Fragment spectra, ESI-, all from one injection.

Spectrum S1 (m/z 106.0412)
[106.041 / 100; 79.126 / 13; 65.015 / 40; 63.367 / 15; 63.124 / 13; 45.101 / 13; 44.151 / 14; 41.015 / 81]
C5H4N3-; most likely C5H5N3 as [M-H]-. No structure assigned. Retention time: 17.6 min. Collision energy 77.
Annotated peaks: 65.015: C3HN2- (C2H3N lost) | 106.041: C5H4N3- precursor
Possible structures for C5H5N3 [M-H]- (probability): 5-ethynyl-1H-imidazol-2-amine, C#Cc1cnc(N)[nH]1, p=10% | CC(CC#N)=NC#N (in silico), p=4% | none of these, p=86%

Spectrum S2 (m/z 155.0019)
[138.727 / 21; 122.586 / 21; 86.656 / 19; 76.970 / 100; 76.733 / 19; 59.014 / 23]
Best ion formula, uncertain: C3H7O5S-. Retention time: 17.5 min. Collision energy 77.
Annotated peaks: 59.014: C2H3O2- (CH4O3S lost) | 76.970: CHO2S- (C2H6O3 lost)
Possible structures (probability): LLQ, O=S(=O)(O)CC(O)CO as [M-H]-, p=6% | methyl hydroxymethanesulfinate, COS(=O)CO as [M+HCOO]-, p=4% | 1,2,3-trihydroxypropane-1-sulfinic acid, O=S(O)C(O)C(O)CO as [M-H]-, p=4% | none of these, p=86%

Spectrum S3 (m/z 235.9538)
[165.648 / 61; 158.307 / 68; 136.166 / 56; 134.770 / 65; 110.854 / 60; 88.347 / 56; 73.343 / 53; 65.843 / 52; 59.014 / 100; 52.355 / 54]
Reads as inorganic or metal-containing ion. This scan alone may not settle the call. Retention time: 17.5 min. Collision energy 77.

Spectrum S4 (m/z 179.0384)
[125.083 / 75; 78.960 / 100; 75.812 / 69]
Best ion formula, uncertain: C6H11O4S-. This scan alone may not settle the call. Some main peaks are unassigned, so the spectrum may be mixed. Retention time: 17.5 min. Collision energy 77.

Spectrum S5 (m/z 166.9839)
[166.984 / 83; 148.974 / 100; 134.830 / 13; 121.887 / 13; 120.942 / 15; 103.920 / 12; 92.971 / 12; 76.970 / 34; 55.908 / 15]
Reads as inorganic or metal-containing ion. Retention time: 17.6 min. Collision energy 77.

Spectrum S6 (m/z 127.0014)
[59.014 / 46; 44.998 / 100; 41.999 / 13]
Reads as salt cluster ion (C3H4O4Na-). Retention time: 17.6 min. Collision energy 77.

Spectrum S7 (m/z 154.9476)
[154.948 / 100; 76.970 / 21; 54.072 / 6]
The ion is C2H3O4S2-. This scan alone may not settle the call. The spectrum may be mixed. Retention time: 17.6 min. Collision energy 77.
Annotated peaks: 76.970: CHO2S- (CH2O2S lost) | 154.948: C2H3O4S2- precursor

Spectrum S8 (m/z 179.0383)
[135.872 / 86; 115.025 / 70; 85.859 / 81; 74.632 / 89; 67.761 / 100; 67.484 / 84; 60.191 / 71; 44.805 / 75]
Best ion formula, uncertain: C6H11O4S-. This scan alone may not settle the call. Some main peaks are unassigned, so the spectrum may be mixed. Retention time: 17.6 min. Collision energy 77.

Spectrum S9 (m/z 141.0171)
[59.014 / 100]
Best ion formula, uncertain: C4H6NaO4-. Another ion of the same compound would help confirm this. Retention time: 17.6 min. Collision energy 77.
Annotated peaks: 59.014: C2H3O2- (C2H3NaO2 lost)

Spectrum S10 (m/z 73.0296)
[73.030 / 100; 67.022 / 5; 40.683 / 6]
The ion is C3H5O2-. This scan alone may not settle the call. Retention time: 17.6 min. Collision energy 77.

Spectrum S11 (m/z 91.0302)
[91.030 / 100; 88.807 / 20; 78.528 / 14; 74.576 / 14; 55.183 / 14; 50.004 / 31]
The ion is C5H3N2-. This scan alone may not settle the call. Retention time: 17.6 min. Collision energy 77.

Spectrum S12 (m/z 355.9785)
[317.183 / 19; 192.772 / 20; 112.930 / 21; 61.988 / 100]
Best ion formula, uncertain: C9H11ClN3O6S2-. Retention time: 17.5 min. Collision energy 77.
Annotated peaks: 112.930: CH2ClS2-

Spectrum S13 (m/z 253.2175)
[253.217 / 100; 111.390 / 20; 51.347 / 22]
The ion is C16H29O2-. This scan alone may not settle the call. The spectrum may be mixed. Retention time: 17.6 min. Collision energy 77.

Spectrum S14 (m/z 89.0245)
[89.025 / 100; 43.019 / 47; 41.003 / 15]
The ion is C3H5O3-. Retention time: 17.5 min. Collision energy 77.
Annotated peaks: 41.003: C2HO- (CH4O2 lost) | 43.019: C2H3O- (CH2O2 lost) | 89.025: C3H5O3- precursor

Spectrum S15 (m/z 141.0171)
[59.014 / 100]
Best ion formula, uncertain: C4H6NaO4-. Another ion of the same compound would help confirm this. Retention time: 17.5 min. Collision energy 77.
Annotated peaks: 59.014: C2H3O2- (C2H3NaO2 lost)

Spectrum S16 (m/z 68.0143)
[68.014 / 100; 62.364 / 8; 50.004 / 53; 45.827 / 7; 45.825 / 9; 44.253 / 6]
C3H2NO-; most likely C3H3NO as [M-H]-. No structure assigned. This scan alone may not settle the call. Retention time: 17.6 min. Collision energy 77.
Annotated peaks: 50.004: C3N- (H2O lost) | 68.014: C3H2NO- precursor

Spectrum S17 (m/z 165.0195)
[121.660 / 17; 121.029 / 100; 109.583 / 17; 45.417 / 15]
C8H5O4-; most likely C8H6O4 as [M-H]-. No structure assigned. This scan alone may not settle the call. Retention time: 17.5 min. Collision energy 77.
Annotated peaks: 121.029: C7H5O2- (CO2 lost)

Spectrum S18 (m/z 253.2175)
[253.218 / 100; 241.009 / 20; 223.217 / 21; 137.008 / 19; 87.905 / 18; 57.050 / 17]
The ion is C16H29O2-. The spectrum may be mixed. Retention time: 17.6 min. Collision energy 77.

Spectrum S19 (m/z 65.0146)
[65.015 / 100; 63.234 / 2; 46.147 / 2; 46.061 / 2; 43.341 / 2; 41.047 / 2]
Best ion formula, uncertain: C3HN2-. This scan alone may not settle the call. Retention time: 17.6 min. Collision energy 77.

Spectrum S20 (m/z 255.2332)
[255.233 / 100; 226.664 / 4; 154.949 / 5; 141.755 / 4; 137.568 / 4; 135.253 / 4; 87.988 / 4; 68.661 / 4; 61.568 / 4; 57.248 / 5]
The ion is C16H31O2-. This scan alone may not settle the call. Retention time: 17.5 min. Collision energy 77.

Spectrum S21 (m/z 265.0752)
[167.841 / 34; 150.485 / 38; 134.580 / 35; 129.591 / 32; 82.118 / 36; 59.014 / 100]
Best ion formula, uncertain: C10H17O6S-. Some main peaks are unassigned, so the spectrum may be mixed. Retention time: 17.6 min. Collision energy 77.

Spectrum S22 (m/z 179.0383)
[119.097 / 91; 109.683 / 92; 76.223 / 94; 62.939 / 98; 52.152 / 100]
Best ion formula, uncertain: C6H11O4S-. This scan alone may not settle the call. Some main peaks are unassigned, so the spectrum may be mixed. Retention time: 17.6 min. Collision energy 77.

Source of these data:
Organism: Escherichia coli
Mass spectrometer: Thermo Orbitrap Exploris 240
Preparation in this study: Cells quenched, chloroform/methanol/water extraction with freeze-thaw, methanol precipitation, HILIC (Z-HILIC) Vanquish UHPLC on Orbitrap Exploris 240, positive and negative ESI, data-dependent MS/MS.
This injection: dose: 4x MIC; time: 0 h; strain: clinical isolate; material: bacterial cell pellet
Project: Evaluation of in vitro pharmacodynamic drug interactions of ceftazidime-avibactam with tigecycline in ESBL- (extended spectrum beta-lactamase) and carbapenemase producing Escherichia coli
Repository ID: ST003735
